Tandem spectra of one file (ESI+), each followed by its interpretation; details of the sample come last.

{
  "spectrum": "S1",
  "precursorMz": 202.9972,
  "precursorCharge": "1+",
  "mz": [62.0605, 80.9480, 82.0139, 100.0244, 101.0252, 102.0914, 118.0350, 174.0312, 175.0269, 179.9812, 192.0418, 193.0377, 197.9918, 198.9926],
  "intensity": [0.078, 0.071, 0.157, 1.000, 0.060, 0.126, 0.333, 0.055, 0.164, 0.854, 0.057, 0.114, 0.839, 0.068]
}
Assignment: Reads as magnesium adduct ion (MgC4H7N2O4S+). (p = 0.50). It comes off at 25 s.

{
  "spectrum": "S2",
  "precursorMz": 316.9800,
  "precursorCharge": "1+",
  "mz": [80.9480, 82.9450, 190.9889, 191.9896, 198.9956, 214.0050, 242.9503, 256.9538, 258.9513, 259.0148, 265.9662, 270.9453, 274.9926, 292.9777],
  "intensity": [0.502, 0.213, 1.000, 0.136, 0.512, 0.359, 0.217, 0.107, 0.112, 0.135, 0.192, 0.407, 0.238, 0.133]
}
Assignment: Reads as inorganic or metal-containing ion. (p = 0.80). It comes off at 24 s.

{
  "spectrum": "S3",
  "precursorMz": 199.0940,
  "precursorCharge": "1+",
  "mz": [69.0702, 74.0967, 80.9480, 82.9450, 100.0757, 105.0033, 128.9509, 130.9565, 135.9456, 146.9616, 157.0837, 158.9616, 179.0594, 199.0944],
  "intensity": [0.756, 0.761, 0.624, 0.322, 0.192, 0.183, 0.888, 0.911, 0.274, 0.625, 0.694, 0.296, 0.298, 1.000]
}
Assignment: Composition C8H16NaO4+; not identified further. Another ion of the same compound would help confirm this. Some main peaks are unassigned, so the spectrum may be mixed. It comes off at 32 s.

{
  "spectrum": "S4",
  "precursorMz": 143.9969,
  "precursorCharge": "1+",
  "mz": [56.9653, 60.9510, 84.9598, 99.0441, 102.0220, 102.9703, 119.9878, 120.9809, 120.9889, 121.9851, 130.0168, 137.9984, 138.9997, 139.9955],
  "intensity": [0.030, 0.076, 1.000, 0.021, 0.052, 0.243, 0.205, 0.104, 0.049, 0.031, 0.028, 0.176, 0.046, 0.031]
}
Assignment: Reads as inorganic or metal-containing ion. (p = 0.80). It comes off at 23 s.

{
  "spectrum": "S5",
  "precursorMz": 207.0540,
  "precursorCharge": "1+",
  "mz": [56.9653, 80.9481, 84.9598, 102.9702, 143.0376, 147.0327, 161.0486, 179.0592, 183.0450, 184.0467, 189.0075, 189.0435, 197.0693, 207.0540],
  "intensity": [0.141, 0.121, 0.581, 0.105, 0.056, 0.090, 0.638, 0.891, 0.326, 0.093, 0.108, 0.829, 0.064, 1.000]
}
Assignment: Reads as calcium adduct ion (CaC6H15O5+). (p = 0.88). It comes off at 30 s.

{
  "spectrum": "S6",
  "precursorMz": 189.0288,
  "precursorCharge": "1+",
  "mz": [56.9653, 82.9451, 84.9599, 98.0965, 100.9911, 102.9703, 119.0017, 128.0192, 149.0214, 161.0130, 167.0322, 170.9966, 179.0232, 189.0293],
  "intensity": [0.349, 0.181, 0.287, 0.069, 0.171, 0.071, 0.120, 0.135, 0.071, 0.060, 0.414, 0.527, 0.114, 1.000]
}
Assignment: Tentative composition C5H11NaO4P+. Another ion of the same compound would help confirm this. It comes off at 23 s.

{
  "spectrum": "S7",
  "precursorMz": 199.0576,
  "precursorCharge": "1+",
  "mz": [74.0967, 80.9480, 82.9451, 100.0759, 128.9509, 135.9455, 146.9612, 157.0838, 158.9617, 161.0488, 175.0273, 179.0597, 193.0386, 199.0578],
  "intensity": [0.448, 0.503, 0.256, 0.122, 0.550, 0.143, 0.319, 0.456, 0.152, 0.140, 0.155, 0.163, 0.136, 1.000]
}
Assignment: Composition C7H12NaO5+; not identified further. A better scan would help confirm this. Some main peaks are unassigned, so the spectrum may be mixed. It comes off at 31 s.

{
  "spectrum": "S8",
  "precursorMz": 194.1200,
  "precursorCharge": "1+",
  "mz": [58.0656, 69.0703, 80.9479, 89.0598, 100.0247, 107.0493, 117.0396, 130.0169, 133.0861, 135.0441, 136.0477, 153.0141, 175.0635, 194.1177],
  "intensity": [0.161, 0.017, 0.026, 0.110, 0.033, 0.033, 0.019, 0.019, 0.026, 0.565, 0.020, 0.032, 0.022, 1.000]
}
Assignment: C11H16NO2+; most likely C11H15NO2 as [M+H]+. No structure assigned. (p = 0.82). It comes off at 31 s.
Possible structures for C11H15NO2 [M+H]+ (probability): Butyl 4-aminobenzoate, CCCCOC(=O)c1ccc(N)cc1 0.20; pentyl pyridine-4-carboxylate, CCCCCOC(=O)c1ccncc1 0.04; something else 0.76
Annotated peaks: 194.1177 = precursor; 135.0441 = C8H7O2+ (loss of C3H9N); 107.0493 = C7H7O+ (loss of C4H9NO); 58.0656 = C3H8N+

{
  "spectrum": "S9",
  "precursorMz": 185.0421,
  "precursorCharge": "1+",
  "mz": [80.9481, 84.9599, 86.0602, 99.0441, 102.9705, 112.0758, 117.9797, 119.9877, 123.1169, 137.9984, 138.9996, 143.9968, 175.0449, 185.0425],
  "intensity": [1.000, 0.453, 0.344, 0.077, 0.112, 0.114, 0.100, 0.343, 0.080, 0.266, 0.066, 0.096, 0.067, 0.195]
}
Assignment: Tentative composition C6H10NaO5+. A better scan would help confirm this. Some main peaks are unassigned, so the spectrum may be mixed. It comes off at 23 s.

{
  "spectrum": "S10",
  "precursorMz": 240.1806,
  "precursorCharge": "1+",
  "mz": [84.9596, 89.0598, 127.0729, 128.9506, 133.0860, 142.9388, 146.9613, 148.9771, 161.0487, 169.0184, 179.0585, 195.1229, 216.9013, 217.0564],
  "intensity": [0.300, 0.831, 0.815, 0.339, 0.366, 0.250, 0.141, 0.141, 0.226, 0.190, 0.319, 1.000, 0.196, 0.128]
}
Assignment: Composition C10H26NO5+; not identified further. A better scan would help confirm this. Some main peaks are unassigned, so the spectrum may be mixed. It comes off at 29 s.

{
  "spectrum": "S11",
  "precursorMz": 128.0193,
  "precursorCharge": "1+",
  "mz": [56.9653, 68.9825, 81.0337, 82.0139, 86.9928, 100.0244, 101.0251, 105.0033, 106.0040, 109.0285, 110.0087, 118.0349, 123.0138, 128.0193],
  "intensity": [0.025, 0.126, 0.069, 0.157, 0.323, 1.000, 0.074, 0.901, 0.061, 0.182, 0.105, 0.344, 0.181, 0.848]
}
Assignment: Reads as magnesium adduct ion (MgC3H6NO3+). (p = 0.73). It comes off at 25 s.

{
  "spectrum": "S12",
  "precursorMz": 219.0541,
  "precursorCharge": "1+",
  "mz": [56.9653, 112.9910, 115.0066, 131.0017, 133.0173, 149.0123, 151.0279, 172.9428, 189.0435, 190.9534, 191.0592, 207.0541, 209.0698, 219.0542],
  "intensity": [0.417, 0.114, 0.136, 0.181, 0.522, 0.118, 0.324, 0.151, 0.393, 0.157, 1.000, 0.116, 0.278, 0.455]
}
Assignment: Reads as calcium adduct ion (CaC7H15O5+). (p = 0.96). It comes off at 34 s.

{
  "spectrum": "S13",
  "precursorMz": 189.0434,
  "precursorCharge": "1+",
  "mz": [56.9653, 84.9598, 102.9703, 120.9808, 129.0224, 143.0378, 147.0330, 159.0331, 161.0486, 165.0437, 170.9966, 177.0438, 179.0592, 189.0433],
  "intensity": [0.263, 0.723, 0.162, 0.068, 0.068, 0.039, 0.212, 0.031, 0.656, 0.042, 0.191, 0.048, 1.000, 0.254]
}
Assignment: Reads as calcium adduct ion (CaC6H13O4+). (p = 0.60). It comes off at 30 s.

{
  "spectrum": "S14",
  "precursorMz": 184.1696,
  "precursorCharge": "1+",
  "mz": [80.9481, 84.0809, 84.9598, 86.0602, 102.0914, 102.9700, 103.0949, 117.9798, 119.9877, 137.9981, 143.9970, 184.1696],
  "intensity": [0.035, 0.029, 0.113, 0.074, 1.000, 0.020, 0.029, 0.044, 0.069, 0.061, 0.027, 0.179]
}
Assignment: C11H22NO+; most likely C11H21NO as [M+H]+. No structure assigned. (p = 0.79). It comes off at 28 s.
Annotated peaks: 184.1696 = precursor; 102.0914 = C5H12NO+ (loss of C6H10); 86.0602 = C4H8NO+ (loss of C7H14)

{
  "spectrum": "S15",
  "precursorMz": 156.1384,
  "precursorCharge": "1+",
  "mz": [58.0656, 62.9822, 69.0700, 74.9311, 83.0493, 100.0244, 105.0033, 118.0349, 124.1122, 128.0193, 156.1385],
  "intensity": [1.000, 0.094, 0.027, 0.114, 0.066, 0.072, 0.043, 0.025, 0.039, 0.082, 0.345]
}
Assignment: [M+H]+ of C9H17NO; best candidate, uncertain: Triacetonamine, CC1(C)CC(=O)CC(C)(C)N1. (p = 0.65). It comes off at 23 s.
Possible structures for C9H17NO [M+H]+ (probability): Triacetonamine, CC1(C)CC(=O)CC(C)(C)N1 0.65; 2,2,6,6-tetramethylpiperidin-3-one, CC1(C)CCC(=O)C(C)(C)N1 0.03; something else 0.32
Annotated peaks: 156.1385 = precursor; 83.0493 = C5H7O+ (loss of C4H11N); 58.0656 = C3H8N+ (loss of C6H10O)

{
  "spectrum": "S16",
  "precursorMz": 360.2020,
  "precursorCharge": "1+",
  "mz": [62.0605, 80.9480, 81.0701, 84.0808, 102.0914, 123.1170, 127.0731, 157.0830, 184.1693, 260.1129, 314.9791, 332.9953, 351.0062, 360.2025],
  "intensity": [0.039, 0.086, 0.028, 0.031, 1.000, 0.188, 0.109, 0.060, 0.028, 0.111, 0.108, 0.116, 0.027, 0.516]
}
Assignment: C17H30NO7+; most likely C17H29NO7 as [M+H]+. No structure assigned. A better scan would help confirm this. (p = 0.85). It comes off at 33 s.
Possible structures for C17H29NO7 [M+H]+ (probability): CC1(C)CC(OC(=O)CC(CC(=O)O)C(=O)O)CC(C)(C)N1CCO (in silico) 0.11; something else 0.89
Annotated peaks: 360.2025 = precursor; 260.1129 = C11H18NO6+; 123.1170 = C9H15+; 102.0914 = C5H12NO+

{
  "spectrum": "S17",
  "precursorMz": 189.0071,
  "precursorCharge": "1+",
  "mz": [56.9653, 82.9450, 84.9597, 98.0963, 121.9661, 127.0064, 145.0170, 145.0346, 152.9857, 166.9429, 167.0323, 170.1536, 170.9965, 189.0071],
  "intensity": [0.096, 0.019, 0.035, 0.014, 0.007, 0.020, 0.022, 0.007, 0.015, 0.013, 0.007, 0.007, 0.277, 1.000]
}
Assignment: Reads as calcium adduct ion (CaC5H9O5+). (p = 0.81). It comes off at 26 s.

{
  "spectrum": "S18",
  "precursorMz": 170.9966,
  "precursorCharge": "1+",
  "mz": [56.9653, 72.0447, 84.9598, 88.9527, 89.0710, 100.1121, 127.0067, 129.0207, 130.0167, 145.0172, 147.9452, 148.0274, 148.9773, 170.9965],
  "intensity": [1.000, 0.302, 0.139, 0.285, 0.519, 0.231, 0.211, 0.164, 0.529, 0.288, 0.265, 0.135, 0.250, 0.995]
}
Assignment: Reads as inorganic or metal-containing ion. A better scan would help confirm this. (p = 0.78). It comes off at 28 s.

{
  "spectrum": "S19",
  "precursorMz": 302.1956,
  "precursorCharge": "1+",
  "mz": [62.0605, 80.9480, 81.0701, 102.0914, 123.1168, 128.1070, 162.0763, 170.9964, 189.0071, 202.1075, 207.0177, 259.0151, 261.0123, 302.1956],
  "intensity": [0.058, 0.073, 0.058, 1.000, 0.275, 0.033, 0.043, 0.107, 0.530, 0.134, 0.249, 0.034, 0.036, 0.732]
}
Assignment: C15H28NO5+; most likely C15H27NO5 as [M+H]+. No structure assigned. (p = 0.70). It comes off at 27 s.
Possible structures for C15H27NO5 [M+H]+ (probability): CC1(C)CC(OC(=O)CCC(=O)O)CC(C)(C)N1CCO 0.10; something else 0.90
Annotated peaks: 302.1956 = precursor; 202.1075 = C9H16NO4+; 162.0763 = C6H12NO4+; 123.1168 = C9H15+; 102.0914 = C5H12NO+; 81.0701 = C6H9+; 62.0605 = C2H8NO+

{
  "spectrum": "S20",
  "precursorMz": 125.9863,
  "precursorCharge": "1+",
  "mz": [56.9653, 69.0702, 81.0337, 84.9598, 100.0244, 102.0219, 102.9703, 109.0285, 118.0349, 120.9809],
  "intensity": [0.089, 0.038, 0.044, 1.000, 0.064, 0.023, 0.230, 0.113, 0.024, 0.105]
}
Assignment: Reads as calcium adduct ion (CaC3H4NO2+). (p = 0.65). It comes off at 33 s.

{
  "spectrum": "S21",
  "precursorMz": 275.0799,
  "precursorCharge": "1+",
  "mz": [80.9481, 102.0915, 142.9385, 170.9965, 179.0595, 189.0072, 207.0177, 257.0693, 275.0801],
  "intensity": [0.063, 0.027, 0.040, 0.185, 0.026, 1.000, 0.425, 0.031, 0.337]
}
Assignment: Formula candidates: C9H15N4O4S+ (score 0.43, explains 80%). Losses from the precursor: C5H8 to 207.0177. It comes off at 30 s.

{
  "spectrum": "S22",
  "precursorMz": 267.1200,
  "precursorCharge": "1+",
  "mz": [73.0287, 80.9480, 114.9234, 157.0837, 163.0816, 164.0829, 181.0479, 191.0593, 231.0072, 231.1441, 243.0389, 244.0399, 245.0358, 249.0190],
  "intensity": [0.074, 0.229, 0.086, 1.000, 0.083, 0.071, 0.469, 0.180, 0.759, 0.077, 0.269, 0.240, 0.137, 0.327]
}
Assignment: Tentative composition C12H20NaO5+. Another ion of the same compound would help confirm this. Some main peaks are unassigned, so the spectrum may be mixed. It comes off at 33 s.

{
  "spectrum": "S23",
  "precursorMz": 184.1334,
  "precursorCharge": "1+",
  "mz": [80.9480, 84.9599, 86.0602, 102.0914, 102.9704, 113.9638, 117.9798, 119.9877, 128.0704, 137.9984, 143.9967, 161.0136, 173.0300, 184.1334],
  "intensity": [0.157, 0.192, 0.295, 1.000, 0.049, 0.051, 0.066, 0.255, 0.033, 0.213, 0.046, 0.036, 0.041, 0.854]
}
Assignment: C10H18NO2+; most likely C10H17NO2 as [M+H]+. No structure assigned. (p = 0.81). It comes off at 26 s.
Annotated peaks: 184.1334 = precursor; 102.0914 = C5H12NO+ (loss of C5H6O); 86.0602 = C4H8NO+ (loss of C6H10O)

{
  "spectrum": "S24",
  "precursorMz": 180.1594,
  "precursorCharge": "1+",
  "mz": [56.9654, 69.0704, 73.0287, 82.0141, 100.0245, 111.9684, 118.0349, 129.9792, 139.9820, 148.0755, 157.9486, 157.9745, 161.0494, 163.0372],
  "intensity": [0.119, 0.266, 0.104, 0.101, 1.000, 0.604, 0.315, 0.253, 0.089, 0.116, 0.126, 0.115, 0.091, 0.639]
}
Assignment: Reads as inorganic or metal-containing ion. A better scan would help confirm this. (p = 0.78). It comes off at 32 s.

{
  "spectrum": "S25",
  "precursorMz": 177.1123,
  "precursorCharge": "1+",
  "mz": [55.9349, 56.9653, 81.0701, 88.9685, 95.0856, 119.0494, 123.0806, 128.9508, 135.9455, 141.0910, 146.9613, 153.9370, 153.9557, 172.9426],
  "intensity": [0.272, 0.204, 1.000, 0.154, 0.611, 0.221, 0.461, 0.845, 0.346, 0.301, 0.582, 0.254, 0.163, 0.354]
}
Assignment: C8H17O4+; most likely C8H16O4 as [M+H]+. No structure assigned. Some main peaks are unassigned, so the spectrum may be mixed. It comes off at 33 s.

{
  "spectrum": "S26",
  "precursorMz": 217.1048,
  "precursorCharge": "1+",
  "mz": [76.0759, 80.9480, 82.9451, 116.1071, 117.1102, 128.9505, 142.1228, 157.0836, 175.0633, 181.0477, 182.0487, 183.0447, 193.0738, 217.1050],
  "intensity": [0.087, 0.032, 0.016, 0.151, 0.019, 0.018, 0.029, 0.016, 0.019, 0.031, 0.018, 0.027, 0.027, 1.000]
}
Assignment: Tentative composition C9H14N4NaO+. A better scan would help confirm this. It comes off at 31 s.

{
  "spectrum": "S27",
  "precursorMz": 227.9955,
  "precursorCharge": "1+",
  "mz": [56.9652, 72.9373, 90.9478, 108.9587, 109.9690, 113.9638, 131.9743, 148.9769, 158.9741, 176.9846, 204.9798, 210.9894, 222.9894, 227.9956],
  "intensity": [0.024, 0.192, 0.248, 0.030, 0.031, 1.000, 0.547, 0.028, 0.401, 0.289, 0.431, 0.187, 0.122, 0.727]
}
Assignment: Reads as inorganic or metal-containing ion. (p = 0.80). It comes off at 29 s.

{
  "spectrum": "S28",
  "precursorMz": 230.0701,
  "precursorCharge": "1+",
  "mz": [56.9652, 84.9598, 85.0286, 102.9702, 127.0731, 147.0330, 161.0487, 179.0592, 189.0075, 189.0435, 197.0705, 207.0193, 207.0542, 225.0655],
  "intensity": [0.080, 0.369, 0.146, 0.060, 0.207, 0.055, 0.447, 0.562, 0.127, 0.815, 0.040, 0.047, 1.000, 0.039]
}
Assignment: Reads as calcium adduct ion (CaC8H16NO4+). (p = 0.67). It comes off at 31 s.

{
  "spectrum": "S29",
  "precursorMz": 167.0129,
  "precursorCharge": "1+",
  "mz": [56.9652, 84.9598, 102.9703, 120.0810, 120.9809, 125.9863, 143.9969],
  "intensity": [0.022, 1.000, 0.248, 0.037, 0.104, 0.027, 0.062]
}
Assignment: Reads as inorganic or metal-containing ion. (p = 0.80). It comes off at 32 s.

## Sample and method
Source given for the study: environmental samples
MS platform: Q Exactive
Preparation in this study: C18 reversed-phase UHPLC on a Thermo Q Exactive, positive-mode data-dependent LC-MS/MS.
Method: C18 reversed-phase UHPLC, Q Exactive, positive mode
Study: EMP 500 Metabolomics
Keywords: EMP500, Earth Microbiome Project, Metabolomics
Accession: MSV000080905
